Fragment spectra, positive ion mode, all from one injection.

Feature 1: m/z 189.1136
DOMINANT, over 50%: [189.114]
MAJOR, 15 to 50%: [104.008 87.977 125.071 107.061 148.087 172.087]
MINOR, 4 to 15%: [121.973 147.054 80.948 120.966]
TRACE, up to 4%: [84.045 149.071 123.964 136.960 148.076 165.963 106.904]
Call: Tentative composition C10H13N4+. It comes off at 482 s.

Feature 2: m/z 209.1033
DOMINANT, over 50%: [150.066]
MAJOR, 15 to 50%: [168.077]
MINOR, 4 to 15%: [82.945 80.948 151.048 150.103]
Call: Tentative composition C9H13N4O2+. Confidence 0.63. It comes off at 482 s.

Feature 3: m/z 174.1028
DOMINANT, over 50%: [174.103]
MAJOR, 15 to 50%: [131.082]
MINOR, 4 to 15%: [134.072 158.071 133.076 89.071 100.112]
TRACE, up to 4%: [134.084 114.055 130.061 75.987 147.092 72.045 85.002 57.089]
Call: Tentative composition C10H12N3+. This scan alone may not settle the call. It comes off at 483 s.

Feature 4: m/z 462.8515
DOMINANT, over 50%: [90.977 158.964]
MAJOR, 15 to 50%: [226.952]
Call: Reads as salt cluster ion (C4H8O10Cl2Na6K+). Confidence 0.87. It comes off at 483 s.

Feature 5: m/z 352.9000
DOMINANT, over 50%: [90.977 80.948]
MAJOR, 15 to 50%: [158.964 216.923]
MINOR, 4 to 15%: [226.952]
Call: Likely inorganic or metal-containing ion. Confidence 0.80. It comes off at 483 s.

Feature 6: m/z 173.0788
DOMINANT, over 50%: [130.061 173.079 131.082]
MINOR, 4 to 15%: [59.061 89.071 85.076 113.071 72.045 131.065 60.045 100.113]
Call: Fragments with one fitting formula: 113.071 C5H9N2O+. It comes off at 483 s.

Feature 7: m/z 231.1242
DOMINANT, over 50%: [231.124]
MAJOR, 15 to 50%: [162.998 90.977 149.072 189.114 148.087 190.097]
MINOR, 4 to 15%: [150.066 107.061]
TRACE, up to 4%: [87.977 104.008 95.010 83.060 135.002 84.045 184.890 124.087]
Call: The ion is C12H15N4O+. This scan alone may not settle the call. Confidence 0.97. It comes off at 484 s.

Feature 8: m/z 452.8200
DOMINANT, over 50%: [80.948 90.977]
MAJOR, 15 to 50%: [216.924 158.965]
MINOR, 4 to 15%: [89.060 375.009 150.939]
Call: Likely inorganic or metal-containing ion. Confidence 0.80. It comes off at 485 s.

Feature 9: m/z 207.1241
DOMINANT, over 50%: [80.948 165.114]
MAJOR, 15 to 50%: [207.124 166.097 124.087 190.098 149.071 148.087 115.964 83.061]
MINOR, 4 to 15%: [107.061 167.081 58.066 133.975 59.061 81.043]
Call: The ion is C10H15N4O+. Confidence 1.00. It comes off at 485 s.

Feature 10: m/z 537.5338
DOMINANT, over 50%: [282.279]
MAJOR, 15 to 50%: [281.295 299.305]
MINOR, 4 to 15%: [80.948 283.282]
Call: Likely N-[2-(hexadecanoylamino)ethyl]hexadecanamide, CCCCCCCCCCCCCCCC(=O)NCCNC(=O)CCCCCCCCCCCCCCC or a close isomer (C34H68N2O2, [M+H]+). Confidence 0.73. It comes off at 488 s.
Ranked candidates for C34H68N2O2 [M+H]+: N-[2-(hexadecanoylamino)ethyl]hexadecanamide, CCCCCCCCCCCCCCCC(=O)NCCNC(=O)CCCCCCCCCCCCCCC: 0.73 | other: 0.27

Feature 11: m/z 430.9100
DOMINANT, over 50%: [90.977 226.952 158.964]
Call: Likely inorganic or metal-containing ion. Confidence 0.80. It comes off at 488 s.

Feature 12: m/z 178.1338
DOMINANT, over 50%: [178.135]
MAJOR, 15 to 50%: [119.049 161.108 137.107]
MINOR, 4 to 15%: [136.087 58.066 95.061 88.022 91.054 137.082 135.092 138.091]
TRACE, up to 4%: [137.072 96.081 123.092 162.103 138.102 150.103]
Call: Tentative composition C10H16N3+. This ion alone may not settle the call. Confidence 0.71. It comes off at 488 s.

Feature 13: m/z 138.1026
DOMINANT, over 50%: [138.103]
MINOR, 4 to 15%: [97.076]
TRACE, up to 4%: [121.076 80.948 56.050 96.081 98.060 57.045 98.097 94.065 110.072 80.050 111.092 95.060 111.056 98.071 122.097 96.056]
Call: Tentative composition C7H12N3+. Confidence 0.80. It comes off at 489 s.

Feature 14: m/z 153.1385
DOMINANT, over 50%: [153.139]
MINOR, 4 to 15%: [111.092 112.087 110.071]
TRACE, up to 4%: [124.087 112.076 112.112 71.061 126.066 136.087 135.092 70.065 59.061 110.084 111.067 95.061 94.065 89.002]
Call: Tentative composition C9H17N2+. It comes off at 490 s.

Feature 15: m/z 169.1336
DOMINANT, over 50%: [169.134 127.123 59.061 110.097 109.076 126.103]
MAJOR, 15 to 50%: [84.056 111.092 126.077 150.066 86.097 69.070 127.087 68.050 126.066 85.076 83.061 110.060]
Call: Ion C9H17N2O+, likely [M+H]+ of C9H16N2O; structure open. Confidence 0.82. It comes off at 491 s.

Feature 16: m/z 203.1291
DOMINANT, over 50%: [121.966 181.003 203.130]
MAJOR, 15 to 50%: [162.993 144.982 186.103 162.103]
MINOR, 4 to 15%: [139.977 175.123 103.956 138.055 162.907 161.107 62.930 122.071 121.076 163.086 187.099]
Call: Tentative composition C11H15N4+. The call may need more than this one scan. Some main peaks are unassigned, so the spectrum may be mixed. It comes off at 492 s.

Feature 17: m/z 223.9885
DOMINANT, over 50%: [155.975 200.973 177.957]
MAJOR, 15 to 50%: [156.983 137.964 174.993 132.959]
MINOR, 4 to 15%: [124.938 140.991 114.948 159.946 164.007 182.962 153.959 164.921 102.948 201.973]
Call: Likely inorganic or metal-containing ion. Confidence 0.80. It comes off at 492 s.

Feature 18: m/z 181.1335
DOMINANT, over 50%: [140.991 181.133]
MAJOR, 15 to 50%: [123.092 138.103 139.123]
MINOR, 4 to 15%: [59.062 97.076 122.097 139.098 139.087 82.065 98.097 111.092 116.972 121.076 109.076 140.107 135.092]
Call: Tentative composition C10H17N2O+. It comes off at 492 s.

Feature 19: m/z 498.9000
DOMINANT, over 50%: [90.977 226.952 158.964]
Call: Reads as salt cluster ion (C7H3O10F6Na6+). Confidence 0.96. It comes off at 493 s.

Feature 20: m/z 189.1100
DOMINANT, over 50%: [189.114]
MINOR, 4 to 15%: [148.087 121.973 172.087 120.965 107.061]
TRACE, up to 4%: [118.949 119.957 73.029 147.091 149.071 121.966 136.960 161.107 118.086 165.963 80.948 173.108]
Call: Fragments with one fitting formula: 118.086 C5H12NO2+, 107.061 C6H7N2+. It comes off at 493 s.

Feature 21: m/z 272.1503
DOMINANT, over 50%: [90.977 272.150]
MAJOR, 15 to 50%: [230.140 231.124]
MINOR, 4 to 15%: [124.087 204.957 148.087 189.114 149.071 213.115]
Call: Tentative composition C14H18N5O+. It comes off at 493 s.

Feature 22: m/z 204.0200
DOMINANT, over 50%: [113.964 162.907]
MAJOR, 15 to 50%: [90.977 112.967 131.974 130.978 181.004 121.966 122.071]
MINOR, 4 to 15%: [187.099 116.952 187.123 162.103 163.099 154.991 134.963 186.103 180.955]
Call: Likely inorganic or metal-containing ion. Confidence 0.80. It comes off at 493 s.

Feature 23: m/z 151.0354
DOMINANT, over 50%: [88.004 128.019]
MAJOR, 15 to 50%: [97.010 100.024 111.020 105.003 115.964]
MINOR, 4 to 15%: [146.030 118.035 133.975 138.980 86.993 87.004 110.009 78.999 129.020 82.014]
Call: Reads as magnesium adduct ion (MgC5H7N2O2+). This scan alone may not settle the call. Confidence 0.80. It comes off at 494 s.

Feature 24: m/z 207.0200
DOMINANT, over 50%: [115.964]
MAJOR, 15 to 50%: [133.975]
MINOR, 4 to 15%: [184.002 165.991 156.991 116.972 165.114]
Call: Likely inorganic or metal-containing ion. This scan alone may not settle the call. Confidence 0.78. It comes off at 494 s.

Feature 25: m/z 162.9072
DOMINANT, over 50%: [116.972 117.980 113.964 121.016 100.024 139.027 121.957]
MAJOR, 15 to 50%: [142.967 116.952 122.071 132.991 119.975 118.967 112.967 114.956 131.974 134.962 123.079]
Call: Likely inorganic or metal-containing ion. Confidence 0.80. It comes off at 494 s.

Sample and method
Source given for the study: environmental samples
MS platform: Q Exactive
Study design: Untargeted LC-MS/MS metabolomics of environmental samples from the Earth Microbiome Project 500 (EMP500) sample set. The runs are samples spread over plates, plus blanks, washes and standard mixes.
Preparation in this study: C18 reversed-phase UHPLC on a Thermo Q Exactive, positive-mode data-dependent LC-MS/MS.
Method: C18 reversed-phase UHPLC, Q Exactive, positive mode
Title: EMP 500 Metabolomics
